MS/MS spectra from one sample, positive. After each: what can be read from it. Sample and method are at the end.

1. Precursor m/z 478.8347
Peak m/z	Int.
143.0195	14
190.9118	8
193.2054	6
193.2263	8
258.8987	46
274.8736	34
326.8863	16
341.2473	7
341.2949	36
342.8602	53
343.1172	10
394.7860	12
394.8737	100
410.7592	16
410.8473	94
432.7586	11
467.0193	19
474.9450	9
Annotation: Reads as inorganic or metal-containing ion. Estimated probability 0.80. Retention 0.9 min.

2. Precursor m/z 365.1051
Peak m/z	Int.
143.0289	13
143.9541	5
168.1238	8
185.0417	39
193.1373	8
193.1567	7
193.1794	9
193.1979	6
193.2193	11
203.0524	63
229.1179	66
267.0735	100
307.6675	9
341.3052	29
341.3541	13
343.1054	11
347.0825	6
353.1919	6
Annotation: C12H22NaO11+; most likely C12H22O11 as [M+Na]+. No structure assigned. Retention 1.0 min.

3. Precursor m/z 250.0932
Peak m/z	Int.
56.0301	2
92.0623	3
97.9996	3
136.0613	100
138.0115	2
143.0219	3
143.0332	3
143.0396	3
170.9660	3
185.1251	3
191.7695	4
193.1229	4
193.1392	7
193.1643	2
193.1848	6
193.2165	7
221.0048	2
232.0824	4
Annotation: C10H12N5O3+; most likely C10H11N5O3 as [M+H]+. No structure assigned. Estimated probability 0.72. Retention 2.0 min.
Chance of each structure for C10H11N5O3 [M+H]+: Nc1ncnc2c1ncn2C1OC(CO)C2OC21, p=0.12; 3-(6-aminopurin-9-yl)-2-oxabicyclo[3.1.0]hexane-5,6-diol, Nc1ncnc2c1ncn2C1CC2(O)C(O)C2O1, p=0.05; 2-(6-aminopurin-9-yl)-5-methylideneoxolane-3,4-diol, C=C1OC(n2cnc3c(N)ncnc32)C(O)C1O, p=0.04; something else, p=0.79
Assigned peaks: 136.0613 C5H6N5+; 232.0824 C10H10N5O2+ (H2O lost)

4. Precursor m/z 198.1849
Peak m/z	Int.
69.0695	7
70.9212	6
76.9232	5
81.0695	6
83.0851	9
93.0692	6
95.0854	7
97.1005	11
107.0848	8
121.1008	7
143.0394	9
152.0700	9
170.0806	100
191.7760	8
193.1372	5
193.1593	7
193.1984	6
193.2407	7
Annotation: Best ion formula, uncertain: C12H24NO+. Some main peaks are unassigned, so the spectrum may be mixed. Retention 2.7 min.

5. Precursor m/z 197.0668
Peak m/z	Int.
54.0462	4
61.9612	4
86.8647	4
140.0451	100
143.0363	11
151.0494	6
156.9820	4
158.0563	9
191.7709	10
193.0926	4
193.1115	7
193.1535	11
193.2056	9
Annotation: [M+H]+ of C7H8N4O3; best candidate, uncertain: 1,7-dimethyluric acid, Cn1c(=O)[nH]c2[nH]c(=O)n(C)c2c1=O. Estimated probability 0.56. Retention 3.6 min.
Chance of each structure for C7H8N4O3 [M+H]+: 1,7-dimethyluric acid, Cn1c(=O)[nH]c2[nH]c(=O)n(C)c2c1=O, p=0.56; 1,9-dimethyluric acid, Cn1c(=O)[nH]c2c([nH]c(=O)n2C)c1=O, p=0.09; 8-(hydroxymethyl)-1-methyl-3,7-dihydropurine-2,6-dione, Cn1c(=O)[nH]c2nc(CO)[nH]c2c1=O, p=0.03; something else, p=0.32
Assigned peaks: 140.0451 C5H6N3O2+ (C2H3NO lost); 158.0563 C5H8N3O3+ (C2HN lost)

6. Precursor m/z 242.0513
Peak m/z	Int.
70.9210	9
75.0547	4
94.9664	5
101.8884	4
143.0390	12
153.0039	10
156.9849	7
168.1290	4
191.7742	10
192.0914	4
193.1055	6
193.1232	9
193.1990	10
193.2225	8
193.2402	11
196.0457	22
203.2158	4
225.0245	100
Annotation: Best ion formula, uncertain: C7H16NO4S2+. Estimated probability 0.59. Retention 3.9 min.
Assigned peaks: 153.0039 C4H9O2S2+ (C3H7NO2 lost); 196.0457 C6H14NO2S2+ (CH2O2 lost); 225.0245 C7H13O4S2+ (NH3 lost)

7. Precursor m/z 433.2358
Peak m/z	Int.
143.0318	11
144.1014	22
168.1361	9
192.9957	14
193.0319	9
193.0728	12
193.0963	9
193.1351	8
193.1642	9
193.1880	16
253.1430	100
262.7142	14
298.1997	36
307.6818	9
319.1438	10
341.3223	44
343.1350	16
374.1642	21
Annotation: Unassigned. Retention 5.7 min.

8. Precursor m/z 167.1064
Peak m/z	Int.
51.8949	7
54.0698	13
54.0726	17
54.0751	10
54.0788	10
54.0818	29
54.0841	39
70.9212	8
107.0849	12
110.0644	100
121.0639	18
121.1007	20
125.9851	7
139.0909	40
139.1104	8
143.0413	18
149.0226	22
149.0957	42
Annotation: C10H15O2+; most likely C10H14O2 as [M+H]+. No structure assigned. Some main peaks are unassigned, so the spectrum may be mixed. Retention 5.9 min.

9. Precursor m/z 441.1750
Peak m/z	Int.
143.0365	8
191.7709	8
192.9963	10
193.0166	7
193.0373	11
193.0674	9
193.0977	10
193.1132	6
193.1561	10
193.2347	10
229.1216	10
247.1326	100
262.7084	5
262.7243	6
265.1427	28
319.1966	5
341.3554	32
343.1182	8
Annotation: Best ion formula, uncertain: C21H29O10+. Estimated probability 0.82. Retention 6.0 min.
Assigned peaks: 229.1216 C15H17O2+; 247.1326 C15H19O3+; 265.1427 C15H21O4+

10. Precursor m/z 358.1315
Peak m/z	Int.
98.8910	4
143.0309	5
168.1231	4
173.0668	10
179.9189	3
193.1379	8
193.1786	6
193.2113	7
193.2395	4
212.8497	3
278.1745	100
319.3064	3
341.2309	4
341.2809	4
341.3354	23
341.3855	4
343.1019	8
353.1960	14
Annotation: Best ion formula, uncertain: C16H24NO6S+. Estimated probability 0.52. Retention 7.7 min.
Assigned peaks: 278.1745 C16H24NO3+ (SO3 lost)

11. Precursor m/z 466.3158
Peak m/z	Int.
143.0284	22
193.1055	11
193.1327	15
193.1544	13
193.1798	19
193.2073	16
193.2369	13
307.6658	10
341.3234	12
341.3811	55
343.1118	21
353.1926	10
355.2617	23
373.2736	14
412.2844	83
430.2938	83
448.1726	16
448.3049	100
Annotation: C26H44NO6+; most likely C26H43NO6 as [M+H]+. No structure assigned. Estimated probability 0.76. Retention 7.8 min.
Assigned peaks: 355.2617 C24H35O2+; 373.2736 C24H37O3+ (C2H7NO3 lost); 412.2844 C26H38NO3+ (3 H2O lost); 430.2938 C26H40NO4+ (2 H2O lost); 448.3049 C26H42NO5+ (H2O lost)

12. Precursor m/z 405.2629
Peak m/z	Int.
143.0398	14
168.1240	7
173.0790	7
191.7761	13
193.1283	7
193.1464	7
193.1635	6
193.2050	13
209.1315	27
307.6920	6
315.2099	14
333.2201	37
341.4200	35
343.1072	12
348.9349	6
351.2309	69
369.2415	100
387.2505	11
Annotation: C24H37O5+; most likely C24H36O5 as [M+H]+. No structure assigned. A better scan would help confirm this. Estimated probability 0.77. Retention 8.6 min.
Chance of each structure for C24H36O5 [M+H]+: 7alpha,12alpha-dihydroxy-3-oxochol-4-en-24-oate, CC(CCC(=O)O)C1CCC2C3C(O)CC4=CC(=O)CCC4(C)C3CC(O)C12C, p=0.08; CC(CCC(=O)O)C1CC(=O)C2=C3CCC4CC(O)CCC4(C)C3CC(O)C21C, p=0.05; 6beta,12alpha-Dihydroxy-3-oxochol-4-en-24-oic Acid, CC(CCC(=O)O)C1CCC2C3CC(O)C4=CC(=O)CCC4(C)C3CC(O)C12C, p=0.04; something else, p=0.83
Assigned peaks: 209.1315 C16H17+; 315.2099 C24H27+ (H10O5 lost); 333.2201 C24H29O+ (H8O4 lost); 351.2309 C24H31O2+ (3 H2O lost); 369.2415 C24H33O3+ (2 H2O lost)

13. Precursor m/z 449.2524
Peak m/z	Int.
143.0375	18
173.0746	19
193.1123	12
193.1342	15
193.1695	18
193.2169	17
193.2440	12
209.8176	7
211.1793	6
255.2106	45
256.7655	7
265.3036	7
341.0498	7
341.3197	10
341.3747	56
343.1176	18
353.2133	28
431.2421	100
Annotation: Best ion formula, uncertain: C25H37O7+. Some main peaks are unassigned, so the spectrum may be mixed. Retention 8.8 min.

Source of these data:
Organism: Homo sapiens
Instrument: LTQ Orbitrap
Method: positive ionization, DDA, LTQ Orbitrap
Material: urine
Time: 120 min
Treatment: blueberry (Vaccinium corymbosum) supplement
Title: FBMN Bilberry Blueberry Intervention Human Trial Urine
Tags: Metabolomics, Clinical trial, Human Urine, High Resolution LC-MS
